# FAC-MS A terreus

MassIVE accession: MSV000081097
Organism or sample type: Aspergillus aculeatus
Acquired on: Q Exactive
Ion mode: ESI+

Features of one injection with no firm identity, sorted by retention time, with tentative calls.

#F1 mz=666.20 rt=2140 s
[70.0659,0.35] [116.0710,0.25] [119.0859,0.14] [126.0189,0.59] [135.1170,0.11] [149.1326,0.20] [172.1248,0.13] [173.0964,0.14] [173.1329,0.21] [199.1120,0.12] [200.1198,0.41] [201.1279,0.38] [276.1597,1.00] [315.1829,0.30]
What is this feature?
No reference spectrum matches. No formula scored well. Fragments with one fitting formula: 126.0189 C5H4NO3+, 119.0859 C9H11+, 116.0710 C5H10NO2+, 70.0659 C4H8N+.

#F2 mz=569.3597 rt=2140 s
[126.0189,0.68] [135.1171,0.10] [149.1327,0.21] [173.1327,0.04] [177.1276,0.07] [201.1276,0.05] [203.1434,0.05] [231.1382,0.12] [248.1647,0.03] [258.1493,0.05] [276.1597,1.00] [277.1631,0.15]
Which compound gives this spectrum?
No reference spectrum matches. No formula scored well. Fragments with one fitting formula: 126.0189 C5H4NO3+.

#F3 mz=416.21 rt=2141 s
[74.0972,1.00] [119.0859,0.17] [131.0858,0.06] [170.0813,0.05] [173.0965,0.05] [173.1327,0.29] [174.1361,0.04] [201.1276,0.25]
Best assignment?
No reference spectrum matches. No formula scored well. Fragments with one fitting formula: 131.0858 C10H11+, 119.0859 C9H11+, 74.0972 C4H12N+.

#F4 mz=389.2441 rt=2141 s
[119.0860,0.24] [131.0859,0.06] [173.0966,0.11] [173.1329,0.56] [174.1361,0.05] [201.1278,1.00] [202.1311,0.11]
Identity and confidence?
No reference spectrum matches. No formula scored well. Fragments with one fitting formula: 131.0859 C10H11+, 119.0860 C9H11+.

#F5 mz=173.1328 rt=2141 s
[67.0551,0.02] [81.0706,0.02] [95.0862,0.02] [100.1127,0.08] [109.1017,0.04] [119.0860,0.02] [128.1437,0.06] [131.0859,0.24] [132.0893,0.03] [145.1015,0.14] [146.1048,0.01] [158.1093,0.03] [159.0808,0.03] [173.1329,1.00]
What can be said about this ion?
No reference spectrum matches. No formula scored well. Fragments with one fitting formula: 145.1015 C11H13+, 131.0859 C10H11+, 95.0862 C7H11+, 81.0706 C6H9+, 67.0551 C5H7+.

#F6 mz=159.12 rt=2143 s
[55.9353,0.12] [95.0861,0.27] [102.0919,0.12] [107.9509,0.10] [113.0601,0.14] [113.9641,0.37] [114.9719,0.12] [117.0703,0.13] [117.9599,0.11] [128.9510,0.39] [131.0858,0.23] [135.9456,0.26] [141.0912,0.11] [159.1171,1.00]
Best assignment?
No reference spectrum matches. No formula scored well.

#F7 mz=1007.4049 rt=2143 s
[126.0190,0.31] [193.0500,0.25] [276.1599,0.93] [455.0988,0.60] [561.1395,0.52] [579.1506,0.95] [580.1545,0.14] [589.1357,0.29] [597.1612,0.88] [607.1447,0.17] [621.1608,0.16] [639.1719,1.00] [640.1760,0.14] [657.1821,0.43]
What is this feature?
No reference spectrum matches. No formula scored well. Fragments with one fitting formula: 126.0190 C5H4NO3+.

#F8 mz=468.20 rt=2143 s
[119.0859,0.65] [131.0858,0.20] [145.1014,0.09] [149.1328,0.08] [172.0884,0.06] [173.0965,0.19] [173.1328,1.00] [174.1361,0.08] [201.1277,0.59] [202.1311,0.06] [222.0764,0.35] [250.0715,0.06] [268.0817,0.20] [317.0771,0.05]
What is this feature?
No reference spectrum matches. No formula scored well. Fragments with one fitting formula: 145.1014 C11H13+, 131.0858 C10H11+, 119.0859 C9H11+.

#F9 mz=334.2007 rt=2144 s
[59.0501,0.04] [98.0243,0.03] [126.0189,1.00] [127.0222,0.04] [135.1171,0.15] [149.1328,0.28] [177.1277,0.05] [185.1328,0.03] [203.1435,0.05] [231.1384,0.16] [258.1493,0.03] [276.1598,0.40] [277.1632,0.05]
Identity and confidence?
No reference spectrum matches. No formula scored well. Fragments with one fitting formula: 126.0189 C5H4NO3+.

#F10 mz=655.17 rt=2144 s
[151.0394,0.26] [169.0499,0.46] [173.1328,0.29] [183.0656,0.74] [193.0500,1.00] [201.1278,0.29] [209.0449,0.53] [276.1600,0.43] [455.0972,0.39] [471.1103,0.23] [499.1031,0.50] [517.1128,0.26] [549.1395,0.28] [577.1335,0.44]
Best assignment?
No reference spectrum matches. No formula scored well.

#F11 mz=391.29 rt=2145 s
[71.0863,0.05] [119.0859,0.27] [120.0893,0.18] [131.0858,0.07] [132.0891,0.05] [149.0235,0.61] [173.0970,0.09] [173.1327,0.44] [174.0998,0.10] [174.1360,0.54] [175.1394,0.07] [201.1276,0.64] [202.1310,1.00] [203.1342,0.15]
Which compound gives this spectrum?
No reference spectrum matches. No formula scored well. Fragments with one fitting formula: 131.0858 C10H11+, 119.0859 C9H11+, 71.0863 C5H11+.

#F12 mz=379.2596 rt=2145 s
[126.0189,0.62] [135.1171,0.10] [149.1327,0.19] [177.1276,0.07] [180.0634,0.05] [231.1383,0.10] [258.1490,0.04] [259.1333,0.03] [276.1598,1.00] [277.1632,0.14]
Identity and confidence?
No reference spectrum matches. No formula scored well. Fragments with one fitting formula: 126.0189 C5H4NO3+.

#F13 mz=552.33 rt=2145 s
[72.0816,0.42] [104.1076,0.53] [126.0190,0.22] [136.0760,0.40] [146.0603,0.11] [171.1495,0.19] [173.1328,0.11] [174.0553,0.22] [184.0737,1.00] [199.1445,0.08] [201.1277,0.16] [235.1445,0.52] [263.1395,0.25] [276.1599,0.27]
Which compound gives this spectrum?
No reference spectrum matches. No formula scored well. Fragments with one fitting formula: 136.0760 C8H10NO+, 126.0190 C5H4NO3+, 104.1076 C5H14NO+, 72.0816 C4H10N+.

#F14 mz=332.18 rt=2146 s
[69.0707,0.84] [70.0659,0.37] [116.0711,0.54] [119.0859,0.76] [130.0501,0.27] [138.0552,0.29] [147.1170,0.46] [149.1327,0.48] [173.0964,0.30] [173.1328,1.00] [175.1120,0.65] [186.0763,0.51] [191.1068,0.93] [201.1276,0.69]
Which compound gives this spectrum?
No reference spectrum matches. No formula scored well. Fragments with one fitting formula: 147.1170 C11H15+, 119.0859 C9H11+, 116.0711 C5H10NO2+, 70.0659 C4H8N+, 69.0707 C5H9+.

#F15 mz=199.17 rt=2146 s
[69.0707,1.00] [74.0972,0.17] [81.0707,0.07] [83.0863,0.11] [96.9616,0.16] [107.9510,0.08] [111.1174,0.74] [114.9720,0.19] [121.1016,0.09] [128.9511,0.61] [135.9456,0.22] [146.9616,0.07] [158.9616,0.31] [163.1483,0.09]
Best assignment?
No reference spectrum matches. No formula scored well. Fragments with one fitting formula: 111.1174 C8H15+, 83.0863 C6H11+, 81.0707 C6H9+, 69.0707 C5H9+.

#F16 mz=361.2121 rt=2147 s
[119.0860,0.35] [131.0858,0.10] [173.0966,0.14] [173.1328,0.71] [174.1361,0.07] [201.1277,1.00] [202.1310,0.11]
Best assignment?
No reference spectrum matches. No formula scored well. Fragments with one fitting formula: 131.0858 C10H11+, 119.0860 C9H11+.

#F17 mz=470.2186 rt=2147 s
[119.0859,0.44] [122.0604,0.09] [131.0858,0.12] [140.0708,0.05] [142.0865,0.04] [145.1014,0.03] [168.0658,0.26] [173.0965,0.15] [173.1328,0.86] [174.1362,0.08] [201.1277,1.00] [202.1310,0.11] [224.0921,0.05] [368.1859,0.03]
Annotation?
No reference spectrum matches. No formula scored well. Fragments with one fitting formula: 131.0858 C10H11+, 122.0604 C7H8NO+, 119.0859 C9H11+.

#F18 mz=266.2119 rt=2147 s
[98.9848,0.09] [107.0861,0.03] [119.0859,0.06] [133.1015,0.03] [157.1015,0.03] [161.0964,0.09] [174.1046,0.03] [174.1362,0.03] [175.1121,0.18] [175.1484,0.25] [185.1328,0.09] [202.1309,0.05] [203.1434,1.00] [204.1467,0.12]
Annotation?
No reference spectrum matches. No formula scored well. Fragments with one fitting formula: 119.0859 C9H11+.

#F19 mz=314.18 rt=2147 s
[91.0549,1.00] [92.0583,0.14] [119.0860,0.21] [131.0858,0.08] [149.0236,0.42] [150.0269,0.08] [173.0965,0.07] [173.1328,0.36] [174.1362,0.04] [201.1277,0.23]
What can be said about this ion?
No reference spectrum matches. No formula scored well. Fragments with one fitting formula: 119.0860 C9H11+, 91.0549 C7H7+.

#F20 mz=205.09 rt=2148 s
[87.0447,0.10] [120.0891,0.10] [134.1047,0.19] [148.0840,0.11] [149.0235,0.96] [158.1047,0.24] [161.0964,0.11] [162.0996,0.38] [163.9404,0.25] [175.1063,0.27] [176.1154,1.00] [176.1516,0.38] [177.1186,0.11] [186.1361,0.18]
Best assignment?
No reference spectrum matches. No formula scored well. Fragments with one fitting formula: 87.0447 C4H7O2+.

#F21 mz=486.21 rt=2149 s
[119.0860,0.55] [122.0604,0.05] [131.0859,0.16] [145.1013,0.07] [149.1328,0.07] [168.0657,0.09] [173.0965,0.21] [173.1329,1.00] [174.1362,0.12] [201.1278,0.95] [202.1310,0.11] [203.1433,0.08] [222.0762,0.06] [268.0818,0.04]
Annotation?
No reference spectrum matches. No formula scored well. Fragments with one fitting formula: 145.1013 C11H13+, 131.0859 C10H11+, 119.0860 C9H11+.

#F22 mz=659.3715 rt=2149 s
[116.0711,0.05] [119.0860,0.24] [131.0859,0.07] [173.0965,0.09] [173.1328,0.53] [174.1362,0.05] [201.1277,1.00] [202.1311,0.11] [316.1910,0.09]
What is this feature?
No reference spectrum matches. No formula scored well. Fragments with one fitting formula: 131.0859 C10H11+, 119.0860 C9H11+, 116.0711 C5H10NO2+.

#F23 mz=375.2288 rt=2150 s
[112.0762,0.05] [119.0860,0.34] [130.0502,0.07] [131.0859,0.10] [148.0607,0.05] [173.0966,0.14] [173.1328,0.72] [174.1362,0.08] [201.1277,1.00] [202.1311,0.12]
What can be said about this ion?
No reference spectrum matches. No formula scored well. Fragments with one fitting formula: 131.0859 C10H11+, 130.0502 C5H8NO3+, 119.0860 C9H11+.

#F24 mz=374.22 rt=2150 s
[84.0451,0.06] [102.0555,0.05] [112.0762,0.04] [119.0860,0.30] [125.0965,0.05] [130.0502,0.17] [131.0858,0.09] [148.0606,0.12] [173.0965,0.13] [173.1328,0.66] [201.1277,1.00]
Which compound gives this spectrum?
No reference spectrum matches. No formula scored well. Fragments with one fitting formula: 131.0858 C10H11+, 130.0502 C5H8NO3+, 119.0860 C9H11+, 102.0555 C4H8NO2+, 84.0451 C4H6NO+.

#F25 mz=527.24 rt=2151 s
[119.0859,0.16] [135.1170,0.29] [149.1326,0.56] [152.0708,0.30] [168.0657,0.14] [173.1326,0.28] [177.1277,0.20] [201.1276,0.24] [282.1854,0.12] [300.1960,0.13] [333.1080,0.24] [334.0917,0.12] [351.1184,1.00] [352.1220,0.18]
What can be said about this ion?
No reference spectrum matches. No formula scored well. Fragments with one fitting formula: 119.0859 C9H11+.

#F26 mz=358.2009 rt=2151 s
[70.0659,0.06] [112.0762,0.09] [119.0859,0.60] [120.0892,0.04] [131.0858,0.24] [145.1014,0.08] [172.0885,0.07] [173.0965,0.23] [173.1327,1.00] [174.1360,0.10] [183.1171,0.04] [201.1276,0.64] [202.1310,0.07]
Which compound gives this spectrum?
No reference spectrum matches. No formula scored well. Fragments with one fitting formula: 145.1014 C11H13+, 131.0858 C10H11+, 119.0859 C9H11+, 112.0762 C6H10NO+, 70.0659 C4H8N+.

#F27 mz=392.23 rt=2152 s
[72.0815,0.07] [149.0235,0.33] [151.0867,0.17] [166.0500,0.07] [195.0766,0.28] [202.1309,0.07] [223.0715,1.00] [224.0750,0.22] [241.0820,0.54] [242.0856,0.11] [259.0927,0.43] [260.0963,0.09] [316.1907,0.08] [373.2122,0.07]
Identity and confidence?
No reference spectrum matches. No formula scored well. Fragments with one fitting formula: 72.0815 C4H10N+.

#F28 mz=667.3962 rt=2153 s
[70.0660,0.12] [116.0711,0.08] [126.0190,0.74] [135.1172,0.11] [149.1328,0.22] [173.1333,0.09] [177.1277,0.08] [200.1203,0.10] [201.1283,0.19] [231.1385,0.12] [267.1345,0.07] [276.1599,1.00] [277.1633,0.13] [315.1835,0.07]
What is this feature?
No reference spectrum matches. No formula scored well. Fragments with one fitting formula: 126.0190 C5H4NO3+, 116.0711 C5H10NO2+, 70.0660 C4H8N+.

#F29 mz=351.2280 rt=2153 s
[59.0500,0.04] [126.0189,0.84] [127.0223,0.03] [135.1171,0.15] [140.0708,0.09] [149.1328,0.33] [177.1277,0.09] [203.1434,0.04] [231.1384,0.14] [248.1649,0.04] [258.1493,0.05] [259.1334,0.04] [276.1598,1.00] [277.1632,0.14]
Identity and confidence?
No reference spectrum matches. No formula scored well. Fragments with one fitting formula: 126.0189 C5H4NO3+.
